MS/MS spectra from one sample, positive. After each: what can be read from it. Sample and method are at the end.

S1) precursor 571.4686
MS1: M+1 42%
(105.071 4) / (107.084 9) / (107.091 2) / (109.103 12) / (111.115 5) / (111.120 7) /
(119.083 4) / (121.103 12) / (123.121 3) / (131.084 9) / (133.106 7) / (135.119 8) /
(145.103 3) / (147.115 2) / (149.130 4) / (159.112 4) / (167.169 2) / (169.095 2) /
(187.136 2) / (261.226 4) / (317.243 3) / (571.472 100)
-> Ion formula probably C37H63O4+. A better scan would help confirm this. Elutes at 214 s. Energy setting: 20.

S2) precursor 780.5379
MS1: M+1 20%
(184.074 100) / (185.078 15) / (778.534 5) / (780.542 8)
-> Likely the lipid PC 36:6 (C44H76NO8P, [M+H]+). What was isolated is the M+2 isotope of that ion. Elutes at 216 s. Energy setting: 20.

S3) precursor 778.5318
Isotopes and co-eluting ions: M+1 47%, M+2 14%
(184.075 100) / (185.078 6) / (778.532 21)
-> C44H77NO8P+; most likely C44H76NO8P as [M+H]+. No structure assigned. Likely class: Glycerophospholipids. A better scan would help confirm this. Elutes at 216 s. Energy setting: 20.

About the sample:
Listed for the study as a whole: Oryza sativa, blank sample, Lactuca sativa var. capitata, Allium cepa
Instrument: Waters Xevo G2 Q-Tof
Sample metadata: growth med: soil (promix and vermiculite); tissue: leaf, stem; organism: Lactuca sativa var. capitata; cultivar: Berkeley
Project: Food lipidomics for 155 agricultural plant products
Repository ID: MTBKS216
